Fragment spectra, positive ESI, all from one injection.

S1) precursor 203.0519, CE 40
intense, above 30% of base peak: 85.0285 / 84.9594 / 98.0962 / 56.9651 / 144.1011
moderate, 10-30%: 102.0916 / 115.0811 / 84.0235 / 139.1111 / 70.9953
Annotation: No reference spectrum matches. No formula scored well. tR 355 s.

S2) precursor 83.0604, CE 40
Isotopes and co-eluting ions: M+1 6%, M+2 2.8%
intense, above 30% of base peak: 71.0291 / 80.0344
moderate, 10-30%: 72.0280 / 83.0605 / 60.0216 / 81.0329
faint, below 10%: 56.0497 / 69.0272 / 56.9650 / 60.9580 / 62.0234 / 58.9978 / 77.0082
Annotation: C4H7N2+; most likely C4H6N2 as [M+H]+. No structure assigned. Much of the strong signal is not assigned to this ion. tR 359 s.

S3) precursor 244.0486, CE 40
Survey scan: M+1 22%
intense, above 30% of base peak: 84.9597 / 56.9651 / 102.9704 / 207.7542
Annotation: Reads as inorganic or metal-containing ion. Confidence 0.65. tR 360 s.

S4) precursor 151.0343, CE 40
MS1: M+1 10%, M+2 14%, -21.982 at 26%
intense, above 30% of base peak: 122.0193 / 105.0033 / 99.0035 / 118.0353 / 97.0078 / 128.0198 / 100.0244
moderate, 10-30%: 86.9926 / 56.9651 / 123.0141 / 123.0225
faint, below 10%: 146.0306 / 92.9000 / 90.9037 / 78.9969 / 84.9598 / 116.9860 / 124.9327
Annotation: Probably not a sample metabolite as such: magnesium adduct ion, MgC5H7N2O2+. Confidence 0.52. tR 361 s.

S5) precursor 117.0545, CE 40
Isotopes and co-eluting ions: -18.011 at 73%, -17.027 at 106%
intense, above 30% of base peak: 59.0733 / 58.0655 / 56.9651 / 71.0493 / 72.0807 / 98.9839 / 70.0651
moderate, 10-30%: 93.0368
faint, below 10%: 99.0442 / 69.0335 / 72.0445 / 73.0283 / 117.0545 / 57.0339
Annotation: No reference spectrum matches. No formula scored well. Precursor loses CH2O2 to 71.0493. tR 362 s.

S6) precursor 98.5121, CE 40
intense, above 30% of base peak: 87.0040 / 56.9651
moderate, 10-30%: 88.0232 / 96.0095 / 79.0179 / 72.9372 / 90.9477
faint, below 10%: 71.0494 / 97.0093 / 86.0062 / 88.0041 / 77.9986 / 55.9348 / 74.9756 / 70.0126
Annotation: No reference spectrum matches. No formula scored well. tR 364 s.

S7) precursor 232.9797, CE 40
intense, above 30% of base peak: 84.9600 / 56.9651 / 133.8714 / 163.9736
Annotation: Reads as inorganic or metal-containing ion. Confidence 0.65. tR 364 s.

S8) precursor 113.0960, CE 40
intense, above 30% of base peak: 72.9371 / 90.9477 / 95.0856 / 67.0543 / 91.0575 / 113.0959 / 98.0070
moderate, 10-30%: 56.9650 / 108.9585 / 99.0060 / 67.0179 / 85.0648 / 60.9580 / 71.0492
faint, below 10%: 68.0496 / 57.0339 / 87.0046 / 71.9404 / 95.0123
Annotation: C7H13O+; most likely C7H12O as [M+H]+. No structure assigned. Much of the strong signal is not assigned to this ion. The spectrum may be mixed. tR 366 s.

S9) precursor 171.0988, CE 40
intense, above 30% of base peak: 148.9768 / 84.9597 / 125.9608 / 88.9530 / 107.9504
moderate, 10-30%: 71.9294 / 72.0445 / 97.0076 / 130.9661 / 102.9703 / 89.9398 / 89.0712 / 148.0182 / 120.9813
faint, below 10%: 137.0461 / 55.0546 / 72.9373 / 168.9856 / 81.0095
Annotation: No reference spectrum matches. No formula scored well. The spectrum may be mixed. tR 366 s.

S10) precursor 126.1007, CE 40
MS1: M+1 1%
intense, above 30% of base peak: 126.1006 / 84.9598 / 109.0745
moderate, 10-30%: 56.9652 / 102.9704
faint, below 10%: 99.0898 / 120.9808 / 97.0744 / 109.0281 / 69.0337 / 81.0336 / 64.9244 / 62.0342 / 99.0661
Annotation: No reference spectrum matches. No formula scored well. Precursor loses NH3 to 109.0745, HCN to 99.0898. tR 377 s.

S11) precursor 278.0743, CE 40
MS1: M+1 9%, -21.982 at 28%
intense, above 30% of base peak: 162.0277 [C5H5N3NaO2+]
moderate, 10-30%: 116.9076 / 174.9100 / 95.0983
Annotation: Tentatively 5-Formyl-deoxycytidine, Nc1nc(=O)n(C2CC(O)C(CO)O2)cc1C=O or a related isomer (C10H13N3O5, [M+Na]+). Likely class: Pyrimidine nucleosides. Another ion of the same compound would help confirm this. Confidence 0.68. tR 379 s.

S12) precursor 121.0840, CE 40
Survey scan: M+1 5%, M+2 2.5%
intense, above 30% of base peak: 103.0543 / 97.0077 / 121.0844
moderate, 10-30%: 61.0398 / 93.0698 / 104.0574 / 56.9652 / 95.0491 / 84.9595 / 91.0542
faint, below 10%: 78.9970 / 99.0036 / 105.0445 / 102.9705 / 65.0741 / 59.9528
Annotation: The ion is C8H10N+. What was isolated is the M+1 isotope of that ion. Confidence 0.97. tR 379 s.

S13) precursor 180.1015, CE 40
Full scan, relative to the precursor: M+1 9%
intense, above 30% of base peak: 134.0965 [C9H12N+ (loss of CH2O2)]
moderate, 10-30%: 111.9683 / 129.9792 / 119.0727 [C8H9N+•] / 56.9650
faint, below 10%: 180.1021 [C10H14NO2+ (precursor)] / 135.1000 / 121.0652 / 70.9420 / 139.9813 / 54.9471 / 84.9600 / 93.0700 / 157.9733 / 88.0400 / 162.1048 / 88.9523
Annotation: C10H14NO2+; most likely C10H13NO2 as [M+H]+. No structure assigned. This scan alone may not settle the call. Confidence 0.90. tR 390 s.

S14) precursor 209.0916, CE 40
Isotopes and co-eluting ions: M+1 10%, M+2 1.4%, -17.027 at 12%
intense, above 30% of base peak: 84.9597 / 94.0650 [C6H8N+] / 146.0599 [C9H8NO+ (loss of CH5NO2)] / 120.0444 [C7H6NO+ (loss of C3H7NO2)] / 118.0650 [C8H8N+ (loss of C2H5NO3)] / 136.0755 [C8H10NO+ (loss of C2H3NO2)] / 174.0550 [C10H8NO2+ (loss of H2O + NH3)] / 74.0236 [C2H4NO2+]
moderate, 10-30%: 192.0649 [C10H10NO3+ (loss of NH3)] / 102.9703 / 132.0443 [C8H6NO+ (loss of C2H7NO2)] / 99.0076 [C4H3O3+] / 150.0548 [C8H8NO2+ (loss of C2H5NO)] / 91.0543 [C7H7+] / 104.0493 [C7H6N+] / 192.1013 / 120.9807
faint, below 10%: 143.9968 / 56.9652 / 151.0387 / 147.0630 / 163.0863 / 58.0655 / 162.0064 / 176.9801 / 132.8520 / 65.8814
Annotation: [M+H]+ of C10H12N2O3: Kynurenine, Nc1ccccc1C(=O)CC(N)C(=O)O. Likely class: Organooxygen compounds. Confidence 0.94. tR 392 s.
Possible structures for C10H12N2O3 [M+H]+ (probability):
- Kynurenine, Nc1ccccc1C(=O)CC(N)C(=O)O: 94%
- not listed: 6%

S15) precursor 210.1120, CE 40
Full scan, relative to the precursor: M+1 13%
intense, above 30% of base peak: 210.1128 [C11H16NO3+ (precursor)] / 192.1011 [C11H14NO2+ (loss of H2O)] / 151.0389 [C8H7O3+ (loss of C3H9N)] / 105.0336 [C7H5O+] / 58.0654 [C3H8N+] / 84.9595 / 56.9650
moderate, 10-30%: 60.0811 [C3H10N+] / 186.9649 / 146.0597 [C9H8NO+ (loss of C2H8O2)] / 79.0013
faint, below 10%: 141.8943 / 94.8605
Annotation: The ion is C11H16NO3+. This scan alone may not settle the call. Confidence 0.96. tR 394 s.

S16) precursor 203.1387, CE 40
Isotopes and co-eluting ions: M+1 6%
intense, above 30% of base peak: 84.0809 [C5H10N+] / 84.9600 / 60.0446 [C2H6NO+] / 70.0652 [C4H8N+] / 85.0286 [C4H5O2+]
moderate, 10-30%: 55.0546 [C4H7+] / 59.0306 / 139.9820 / 148.0087
Annotation: Best ion formula, uncertain: C9H19N2O3+. Confidence 0.82. tR 398 s.
Possible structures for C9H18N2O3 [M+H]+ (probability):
- N(alpha)-acetyl-lysine methyl ester, COC(=O)C(CCCCN)NC(C)=O: 16%
- not listed: 84%

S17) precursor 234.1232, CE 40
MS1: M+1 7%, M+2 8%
intense, above 30% of base peak: 234.1235 [C12H16N3O2+ (precursor)]
moderate, 10-30%: 188.1183 [C11H14N3+ (loss of CH2O2)]
faint, below 10%: 84.9598 / 174.1020 [C10H12N3+ (loss of C2H4O2)] / 188.9246 / 57.9166 / 170.0590 [C11H8NO+ (loss of CH8N2O)] / 186.1034 [C11H12N3+ (loss of CH4O2)] / 150.1593 / 125.9445
Annotation: The ion is C12H16N3O2+. This scan alone may not settle the call. Confidence 0.95. tR 404 s.

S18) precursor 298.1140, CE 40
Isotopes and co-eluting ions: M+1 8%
intense, above 30% of base peak: 152.0568 [C5H6N5O+]
moderate, 10-30%: 153.0404 [C5H5N4O2+] / 213.7929 / 71.1040 / 199.8708 / 143.1451
Annotation: Best ion formula, uncertain: C11H16N5O5+. Confidence 0.71. tR 404 s.

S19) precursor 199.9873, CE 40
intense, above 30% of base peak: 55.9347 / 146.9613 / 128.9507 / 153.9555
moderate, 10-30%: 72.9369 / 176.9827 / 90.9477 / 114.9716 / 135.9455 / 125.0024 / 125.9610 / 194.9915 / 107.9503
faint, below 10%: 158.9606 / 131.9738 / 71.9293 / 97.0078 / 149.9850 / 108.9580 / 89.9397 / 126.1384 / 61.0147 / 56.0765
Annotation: Reads as inorganic or metal-containing ion. Confidence 0.80. tR 405 s.

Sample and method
Source: Canis lupus familiaris
Acquired on: Thermo Q Exactive Orbitrap
Material: serum
Sample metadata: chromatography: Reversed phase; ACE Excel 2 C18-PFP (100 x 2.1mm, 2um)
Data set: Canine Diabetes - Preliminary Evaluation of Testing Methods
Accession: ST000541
